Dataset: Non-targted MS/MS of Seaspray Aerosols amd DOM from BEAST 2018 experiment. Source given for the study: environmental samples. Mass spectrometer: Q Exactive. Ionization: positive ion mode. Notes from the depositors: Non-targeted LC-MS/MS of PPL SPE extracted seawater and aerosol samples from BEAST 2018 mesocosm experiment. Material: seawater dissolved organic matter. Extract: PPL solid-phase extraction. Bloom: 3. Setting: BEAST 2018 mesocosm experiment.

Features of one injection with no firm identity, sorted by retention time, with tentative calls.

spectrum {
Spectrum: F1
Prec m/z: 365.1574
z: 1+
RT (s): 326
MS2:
[81.0695,22] "C6H9+"
[93.0693,22] "C7H9+"
[95.0486,24] "C6H7O+"
[105.0691,22] "C8H9+"
[107.0847,28] "C8H11+"
[109.0640,29] "C7H9O+"
[119.0847,24] "C9H11+"
[123.0797,23] "C8H11O+"
[131.0848,24] "C10H11+"
[135.0794,38] "C9H11O+"
[145.1001,27] "C11H13+"
[157.1001,24] "C12H13+"
[159.0792,22] "C11H11O+"
[159.1158,22] "C12H15+"
[161.0951,27] "C11H13O+"
[171.1155,31] "C13H15+"
[173.0952,24] "C12H13O+"
[177.0897,21] "C11H13O2+"
[199.1104,23] "C14H15O+"
[203.1047,24] "C13H15O2+"
[213.1259,31] "C15H17O+"
[227.1053,24] "C15H15O2+"
[241.1209,34] "C16H17O2+"
[255.1363,35] "C17H19O2+"
[259.1323,33]
[273.1122,24]
[273.1478,30]
[283.1323,31]
[287.1273,28]
[301.1427,62]
[319.1534,42]
[329.1372,38]
[329.1743,29]
[347.1483,65]
[347.1854,27]
[365.1585,100] "C19H25O7+ (precursor)"
}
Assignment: Likely formula C19H24O7 ([M+H]+, ion C19H25O7+).

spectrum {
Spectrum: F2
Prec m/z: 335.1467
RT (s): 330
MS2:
[81.0695,17] "C6H9+"
[95.0484,16] "C6H7O+"
[105.0693,16] "C8H9+"
[107.0847,21] "C8H11+"
[109.0640,30] "C7H9O+"
[119.0846,17] "C9H11+"
[123.0795,17] "C8H11O+"
[133.1002,20] "C10H13+"
[137.0589,26] "C8H9O2+"
[145.1002,23] "C11H13+"
[157.1001,17] "C12H13+"
[159.0796,17] "C11H11O+"
[159.1156,21] "C12H15+"
[161.0950,24] "C11H13O+"
[163.1105,17] "C11H15O+"
[171.1153,18] "C13H15+"
[173.0949,22] "C12H13O+"
[187.1105,26] "C13H15O+"
[189.0898,23] "C12H13O2+"
[201.0891,18] "C13H13O2+"
[215.1051,36] "C14H15O2+"
[225.1261,18] "C16H17O+"
[229.1203,28] "C15H17O2+"
[233.1151,36] "C14H17O3+"
[243.1005,24] "C15H15O3+"
[243.1365,32] "C16H19O2+"
[257.1146,20] "C16H17O3+"
[261.1106,45] "C15H17O4+"
[271.1312,39] "C17H19O3+"
[271.1674,20]
[289.1415,34] "C17H21O4+"
[299.1256,22] "C18H19O4+"
[299.1624,26]
[317.1364,42] "C18H21O5+"
[317.1729,48]
[335.1464,100] "C18H23O6+ (precursor)"
}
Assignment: Ion formula C18H23O6+; adduct and structure open.

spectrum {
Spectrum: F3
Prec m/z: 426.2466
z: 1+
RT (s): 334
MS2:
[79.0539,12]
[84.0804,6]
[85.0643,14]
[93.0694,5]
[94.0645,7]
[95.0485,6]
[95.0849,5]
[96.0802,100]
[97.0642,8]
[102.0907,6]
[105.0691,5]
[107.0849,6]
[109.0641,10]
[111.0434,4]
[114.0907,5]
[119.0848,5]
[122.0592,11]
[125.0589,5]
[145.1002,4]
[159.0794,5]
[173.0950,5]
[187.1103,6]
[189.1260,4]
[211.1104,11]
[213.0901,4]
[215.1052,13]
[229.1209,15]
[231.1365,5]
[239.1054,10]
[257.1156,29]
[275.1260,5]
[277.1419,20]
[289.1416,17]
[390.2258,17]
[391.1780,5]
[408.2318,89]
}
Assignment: Mass differences fit 2 H2O to 390.2258. By mass alone: 122.0592 C7H8NO+, 119.0848 C9H11+, 109.0641 C7H9O+, 107.0849 C8H11+, 102.0907 C5H12NO+, 97.0642 C6H9O+, 96.0802 C6H10N+, 95.0485 C6H7O+, 94.0645 C6H8N+, 85.0643 C5H9O+, 84.0804 C5H10N+, 79.0539 C6H7+. No formula scored well. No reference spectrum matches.

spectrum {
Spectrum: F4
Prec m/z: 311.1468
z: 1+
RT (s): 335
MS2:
[93.0693,2]
[109.0641,3]
[119.0483,2]
[123.0795,3]
[124.0748,3]
[137.0587,3]
[145.1004,3]
[151.0744,8] "C9H11O2+"
[154.0612,4]
[159.0795,4]
[166.0852,3]
[169.0850,6] "C9H13O3+"
[173.0949,4] "C12H13O+"
[182.0564,3]
[183.1124,2]
[187.0741,57]
[187.1091,3]
[191.1056,3]
[197.0795,100] "C10H13O4+"
[201.0895,11] "C13H13O2+"
[205.1206,3]
[215.1054,3]
[219.1002,21] "C13H15O3+"
[229.0845,2]
[233.1156,17] "C14H17O3+"
[246.0870,2]
[247.1310,5] "C15H19O3+"
[249.1099,3]
[251.1261,6] "C14H19O4+"
[261.1104,23] "C15H17O4+"
[265.1415,2]
[275.1260,4] "C16H19O4+"
[279.1204,5] "C15H19O5+"
[293.1363,7] "C16H21O5+"
[311.1469,5] "C16H23O6+ (precursor)"
}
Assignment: Tentatively COC1=C(OC)C(=O)C(CCC(C)CCC(=O)O)=C(C)C1=O or a related isomer (C16H22O6, [M+H]+).
Candidates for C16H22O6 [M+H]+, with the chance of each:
- 0.21 COC1=C(OC)C(=O)C(CCC(C)CCC(=O)O)=C(C)C1=O
- 0.79 none of these

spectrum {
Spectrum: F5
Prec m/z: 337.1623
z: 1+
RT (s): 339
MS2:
[79.0539,26] "C6H7+"
[93.0693,24] "C7H9+"
[95.0485,26] "C6H7O+"
[107.0848,27] "C8H11+"
[109.0641,27] "C7H9O+"
[119.0847,27] "C9H11+"
[131.0846,27] "C10H11+"
[139.0744,25] "C8H11O2+"
[145.1001,29] "C11H13+"
[147.0793,23] "C10H11O+"
[157.0999,26] "C12H13+"
[159.1158,31] "C12H15+"
[161.0952,27] "C11H13O+"
[171.1155,29] "C13H15+"
[173.0949,29] "C12H13O+"
[175.1106,29] "C12H15O+"
[185.1308,27] "C14H17+"
[187.1101,26] "C13H15O+"
[203.1050,26] "C13H15O2+"
[213.1262,30] "C15H17O+"
[217.1205,30] "C14H17O2+"
[227.1413,24] "C16H19O+"
[231.1005,29] "C14H15O3+"
[231.1363,39] "C15H19O2+"
[245.1152,28] "C15H17O3+"
[245.1518,30] "C16H21O2+"
[255.1363,27] "C17H19O2+"
[259.1313,39] "C16H19O3+"
[273.1468,53] "C17H21O3+"
[277.1420,34] "C16H21O4+"
[291.1210,29] "C16H19O5+"
[291.1571,39] "C17H23O4+"
[301.1415,54] "C18H21O4+"
[319.1152,28]
[319.1530,70]
[337.1625,100] "C18H25O6+ (precursor)"
}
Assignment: Likely formula C18H24O6 ([M+H]+, ion C18H25O6+).

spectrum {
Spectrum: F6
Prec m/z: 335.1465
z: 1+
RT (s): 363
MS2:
[84.0439,52]
[97.0642,14] "C6H9O+"
[99.0434,14] "C5H7O2+"
[105.0693,16] "C8H9+"
[107.0849,15] "C8H11+"
[109.0642,17] "C7H9O+"
[119.0846,17] "C9H11+"
[121.1003,14] "C9H13+"
[123.0795,14] "C8H11O+"
[133.1003,16] "C10H13+"
[135.0793,17] "C9H11O+"
[145.1002,19] "C11H13+"
[149.0951,20] "C10H13O+"
[157.1004,17] "C12H13+"
[159.1158,18] "C12H15+"
[161.0949,17] "C11H13O+"
[171.1159,17] "C13H15+"
[173.0950,16] "C12H13O+"
[183.1157,14] "C14H15+"
[187.1105,20] "C13H15O+"
[201.1261,16] "C14H17O+"
[215.1055,17] "C14H15O2+"
[229.1203,21] "C15H17O2+"
[243.1364,30] "C16H19O2+"
[257.0901,29]
[257.1164,17] "C16H17O3+"
[271.1315,31] "C17H19O3+"
[271.1674,19]
[275.1267,15] "C16H19O4+"
[289.1421,46] "C17H21O4+"
[289.1779,17]
[299.1266,17] "C18H19O4+"
[299.1624,21]
[317.1363,34] "C18H21O5+"
[317.1731,34]
[335.1457,100] "C18H23O6+ (precursor)"
}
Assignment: Ion formula C18H23O6+; adduct and structure open.

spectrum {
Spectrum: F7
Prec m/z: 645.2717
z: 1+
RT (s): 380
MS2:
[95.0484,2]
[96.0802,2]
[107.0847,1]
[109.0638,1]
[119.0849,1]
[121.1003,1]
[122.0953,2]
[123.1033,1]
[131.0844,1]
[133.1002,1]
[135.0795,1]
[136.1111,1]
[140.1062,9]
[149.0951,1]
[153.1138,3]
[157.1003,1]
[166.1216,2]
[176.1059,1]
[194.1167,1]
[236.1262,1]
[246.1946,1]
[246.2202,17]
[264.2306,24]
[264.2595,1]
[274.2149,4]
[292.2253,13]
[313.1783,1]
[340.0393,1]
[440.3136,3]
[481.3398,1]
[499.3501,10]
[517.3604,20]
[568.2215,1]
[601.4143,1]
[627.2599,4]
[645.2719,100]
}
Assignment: By mass alone: 166.1216 C10H16NO+, 140.1062 C8H14NO+, 136.1111 C9H14N+, 122.0953 C8H12N+, 121.1003 C9H13+, 96.0802 C6H10N+, 95.0484 C6H7O+. No formula scored well. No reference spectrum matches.

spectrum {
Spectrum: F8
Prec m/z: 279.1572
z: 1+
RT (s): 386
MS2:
[93.0692,9] "C7H9+"
[105.0692,9] "C8H9+"
[107.0848,24] "C8H11+"
[109.0641,17] "C7H9O+"
[111.0433,10] "C6H7O2+"
[119.0848,10] "C9H11+"
[125.0952,18] "C8H13O+"
[131.0848,10] "C10H11+"
[133.1002,11] "C10H13+"
[135.0795,13] "C9H11O+"
[145.1002,11] "C11H13+"
[149.0950,11] "C10H13O+"
[153.0535,12] "C8H9O3+"
[159.0795,12] "C11H11O+"
[159.1158,10] "C12H15+"
[161.0950,23] "C11H13O+"
[173.0949,19] "C12H13O+"
[173.1313,11] "C13H17+"
[175.1106,18] "C12H15O+"
[177.0898,11] "C11H13O2+"
[179.1054,69] "C11H15O2+"
[191.1052,13] "C12H15O2+"
[201.0894,10] "C13H13O2+"
[201.1261,17] "C14H17O+"
[203.1052,30] "C13H15O2+"
[215.1416,15] "C15H19O+"
[219.1006,10] "C13H15O3+"
[219.1365,19] "C14H19O2+"
[221.1157,13] "C13H17O3+"
[233.1519,23] "C15H21O2+"
[237.1468,15] "C14H21O3+"
[243.1364,18] "C16H19O2+"
[261.0751,9]
[261.1120,12]
[261.1478,32]
[279.1583,100] "C16H23O4+ (precursor)"
}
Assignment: Likely formula C16H22O4 ([M+H]+, ion C16H23O4+).

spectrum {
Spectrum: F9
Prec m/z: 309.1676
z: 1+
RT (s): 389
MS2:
[93.0693,27] "C7H9+"
[95.0485,29] "C6H7O+"
[95.0849,25] "C7H11+"
[99.0434,29] "C5H7O2+"
[107.0848,38] "C8H11+"
[109.0641,39] "C7H9O+"
[109.1004,56] "C8H13+"
[119.0847,27] "C9H11+"
[121.1005,25] "C9H13+"
[123.0795,28] "C8H11O+"
[125.0953,25] "C8H13O+"
[133.1002,26] "C10H13+"
[135.0795,33] "C9H11O+"
[151.0743,43] "C9H11O2+"
[161.0950,33] "C11H13O+"
[171.1154,28] "C13H15+"
[175.1105,30] "C12H15O+"
[189.0896,28] "C12H13O2+"
[189.1261,30] "C13H17O+"
[203.1052,48] "C13H15O2+"
[207.1365,24] "C13H19O2+"
[217.0853,26]
[217.1208,37] "C14H17O2+"
[231.1003,38] "C14H15O3+"
[231.1362,36] "C15H19O2+"
[245.1521,29] "C16H21O2+"
[249.1096,25] "C14H17O4+"
[249.1468,25] "C15H21O3+"
[263.1255,34] "C15H19O4+"
[273.1479,28]
[273.1841,25]
[277.1429,28]
[291.1219,40]
[291.1584,70]
[291.1943,39]
[309.1681,100] "C17H25O5+ (precursor)"
}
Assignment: Ion formula C17H25O5+; adduct and structure open.

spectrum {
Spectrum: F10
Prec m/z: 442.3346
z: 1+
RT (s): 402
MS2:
[87.0436,2]
[99.0798,4] "C6H11O+"
[101.0956,3]
[115.0746,9] "C6H11O2+"
[117.0902,100] "C6H13O2+"
[131.0694,20] "C6H11O3+"
[145.0849,12] "C7H13O3+"
[175.1317,40] "C9H19O3+"
[233.1733,13] "C12H25O4+"
[251.1837,5] "C12H27O5+"
[273.1218,2]
[425.3088,12] "C21H45O8+"
}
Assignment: Likely PPG (7), CC(O)COC(C)COC(C)COC(C)COC(C)COC(C)COC(C)CO (C21H44O8, [M+NH4]+).
Candidates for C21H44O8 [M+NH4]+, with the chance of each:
- 0.75 PPG (7), CC(O)COC(C)COC(C)COC(C)COC(C)COC(C)COC(C)CO
- 0.04 CC(O)COCC(C)OCC(C)OCC(C)OCC(C)OCC(C)OCC(C)O
- 0.21 none of these

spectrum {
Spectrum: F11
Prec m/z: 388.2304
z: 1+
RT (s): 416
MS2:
[83.0852,12] "C6H11+"
[87.0436,12] "C4H7O2+"
[89.0592,56] "C4H9O2+"
[91.0536,14] "C7H7+"
[93.0693,9] "C7H9+"
[107.0851,7] "C8H11+"
[109.0641,6] "C7H9O+"
[119.0848,7] "C9H11+"
[121.0640,45] "C8H9O+"
[127.0746,13] "C7H11O2+"
[133.0640,11] "C9H9O+"
[133.0851,29] "C6H13O3+"
[135.0794,10] "C9H11O+"
[147.0435,6] "C9H7O2+"
[147.0795,14] "C10H11O+"
[159.0794,12] "C11H11O+"
[161.0950,6] "C11H13O+"
[165.0900,33] "C10H13O2+"
[175.1108,20] "C12H15O+"
[177.0903,18] "C11H13O2+"
[177.1114,9] "C8H17O4+"
[185.0949,10] "C13H13O+"
[203.1055,18] "C13H15O2+"
[209.1157,8] "C12H17O3+"
[221.1158,25]
[239.1627,7] "C14H23O3+"
[247.1316,7]
[265.1419,22]
[271.1523,80] "C14H23O5+"
[309.1681,6] "C17H25O5+"
[325.2003,8]
[335.1831,28] "C19H27O5+"
[353.1938,100] "C19H29O6+"
[353.2264,7]
[371.2031,7] "C19H31O7+"
[371.2427,15]
}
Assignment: Ion formula probably C19H34NO7+.

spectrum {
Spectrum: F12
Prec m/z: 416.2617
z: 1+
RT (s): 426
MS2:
[81.0694,5] "C6H9+"
[85.0643,32] "C5H9O+"
[87.0436,5] "C4H7O2+"
[89.0592,80] "C4H9O2+"
[91.0537,4] "C7H7+"
[93.0693,5] "C7H9+"
[105.0693,5] "C8H9+"
[107.0848,6] "C8H11+"
[109.0641,5] "C7H9O+"
[119.0848,6] "C9H11+"
[121.0640,63] "C8H9O+"
[129.0900,10] "C7H13O2+"
[133.0851,58] "C6H13O3+"
[135.0796,5] "C9H11O+"
[135.1160,8] "C10H15+"
[145.1006,5] "C11H13+"
[147.0795,15] "C10H11O+"
[159.1161,5] "C12H15+"
[161.0950,5] "C11H13O+"
[163.1107,22] "C11H15O+"
[165.0900,7] "C10H13O2+"
[177.1112,5] "C8H17O4+"
[187.1106,11] "C13H15O+"
[189.1255,4] "C13H17O+"
[205.1211,74] "C13H17O2+"
[231.1366,8]
[247.1669,4]
[249.1470,100]
[251.1634,4] "C15H23O3+"
[267.1577,11] "C15H23O4+"
[275.1632,6]
[293.1728,24]
[311.1837,8] "C17H27O5+"
[349.1271,5]
[381.2298,6]
[399.2355,55] "C21H35O7+"
}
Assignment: Likely formula C21H34O7 ([M+NH4]+, ion C21H38NO7+).

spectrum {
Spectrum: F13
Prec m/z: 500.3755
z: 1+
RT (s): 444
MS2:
[87.0436,2]
[89.0592,2]
[97.0642,2]
[99.0798,4] "C6H11O+"
[101.0954,4]
[115.0746,11] "C6H11O2+"
[117.0902,100] "C6H13O2+"
[131.0694,10] "C6H11O3+"
[145.0850,6] "C7H13O3+"
[175.1317,42] "C9H19O3+"
[233.1733,15] "C12H25O4+"
[251.1830,3]
[291.2144,4]
[309.2252,2]
[355.2094,3]
[483.3497,6] "C24H51O9+"
}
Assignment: Likely PPG (8), CC(O)COC(C)COC(C)COC(C)COC(C)COC(C)COC(C)COC(C)CO (C24H50O9, [M+NH4]+).
Candidates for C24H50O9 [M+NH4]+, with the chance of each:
- 0.76 PPG (8), CC(O)COC(C)COC(C)COC(C)COC(C)COC(C)COC(C)COC(C)CO
- 0.05 OCCCOCCCOCCCOCCCOCCCOCCCOCCCOCCCO
- 0.04 CC(O)COC(C)COC(C)COC(C)COCC(C)OCC(C)OCC(C)OCC(C)O
- 0.15 none of these

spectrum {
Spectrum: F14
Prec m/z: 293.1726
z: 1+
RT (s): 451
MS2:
[93.0693,13] "C7H9+"
[95.0849,16] "C7H11+"
[107.0848,16] "C8H11+"
[111.0797,22] "C7H11O+"
[121.0276,21] "C7H5O2+"
[121.0640,18] "C8H9O+"
[135.0796,18] "C9H11O+"
[137.0951,20] "C9H13O+"
[139.0744,80] "C8H11O2+"
[143.0844,17] "C11H11+"
[145.1003,14] "C11H13+"
[147.0431,39] "C9H7O2+"
[155.0845,72] "C12H11+"
[155.1042,14]
[157.1001,26] "C12H13+"
[159.0793,13] "C11H11O+"
[165.0536,16] "C9H9O3+"
[173.0950,31] "C12H13O+"
[183.0793,38]
[187.0741,24]
[187.1105,14] "C13H15O+"
[191.1053,22] "C12H15O2+"
[193.0845,16] "C11H13O3+"
[201.0896,77]
[205.1210,20] "C13H17O2+"
[209.0792,22] "C11H13O4+"
[215.1054,53] "C14H15O2+"
[215.1405,14]
[229.0846,15]
[231.1365,22] "C15H19O2+"
[233.1156,22] "C14H17O3+"
[233.1517,14] "C15H21O2+"
[261.1104,42]
[275.1264,13]
[275.1625,21] "C17H23O3+"
[293.1726,100] "C17H25O4+ (precursor)"
}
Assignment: Ion formula probably C17H25O4+.

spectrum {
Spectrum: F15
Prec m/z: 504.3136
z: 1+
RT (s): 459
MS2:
[83.0851,19] "C6H11+"
[87.0435,7] "C4H7O2+"
[89.0592,54] "C4H9O2+"
[91.0536,4] "C7H7+"
[93.0693,10] "C7H9+"
[111.0797,16] "C7H11O+"
[117.0538,16] "C5H9O3+"
[121.0277,5] "C7H5O2+"
[121.0640,53] "C8H9O+"
[123.1157,5] "C9H15+"
[129.0901,15] "C7H13O2+"
[133.0851,36] "C6H13O3+"
[147.0431,41] "C9H7O2+"
[147.0793,8] "C10H11O+"
[155.1057,40] "C9H15O2+"
[161.0949,9] "C11H13O+"
[165.0535,9] "C9H9O3+"
[165.0900,34] "C10H13O2+"
[173.0950,7] "C12H13O+"
[177.1114,7] "C8H17O4+"
[187.1103,6] "C13H15O+"
[191.0694,5] "C11H11O3+"
[209.1160,9] "C12H17O3+"
[213.1261,8] "C15H17O+"
[231.1365,61] "C15H19O2+"
[249.1465,5] "C15H21O3+"
[275.1623,30] "C17H23O3+"
[293.1729,20]
[319.1884,16]
[337.1988,11]
[363.2147,14]
[381.2254,10]
[385.1844,8]
[407.2394,7] "C23H35O6+"
[425.2508,13] "C23H37O7+"
[469.2771,100] "C25H41O8+"
}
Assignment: Likely formula C25H42O9 ([M+NH4]+, ion C25H46NO9+).

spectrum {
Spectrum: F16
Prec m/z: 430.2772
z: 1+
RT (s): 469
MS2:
[83.0852,20] "C6H11+"
[87.0438,4] "C4H7O2+"
[89.0592,22] "C4H9O2+"
[91.0534,4] "C7H7+"
[93.0693,7] "C7H9+"
[95.0852,6] "C7H11+"
[97.1006,18] "C7H13+"
[107.0846,5] "C8H11+"
[109.1005,6] "C8H13+"
[121.0640,28] "C8H9O+"
[125.0954,9] "C8H13O+"
[133.0852,13] "C6H13O3+"
[143.1058,18] "C8H15O2+"
[147.0431,21] "C9H7O2+"
[147.0796,9] "C10H11O+"
[161.0950,10] "C11H13O+"
[165.0536,14] "C9H9O3+"
[165.0900,21] "C10H13O2+"
[169.1212,7] "C10H17O2+"
[173.0954,5] "C12H13O+"
[187.1104,5] "C13H15O+"
[189.0900,4] "C12H13O2+"
[195.1005,4] "C11H15O3+"
[219.1366,4]
[227.1438,7]
[245.1521,27]
[257.1520,19]
[263.1630,4]
[289.1782,21]
[297.1317,29]
[307.1887,17]
[333.2043,13] "C20H29O4+"
[351.2147,8] "C20H31O5+"
[363.2152,6] "C21H31O5+"
[377.2319,7]
[395.2410,100] "C22H35O6+"
}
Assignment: Ion formula probably C22H40NO7+.
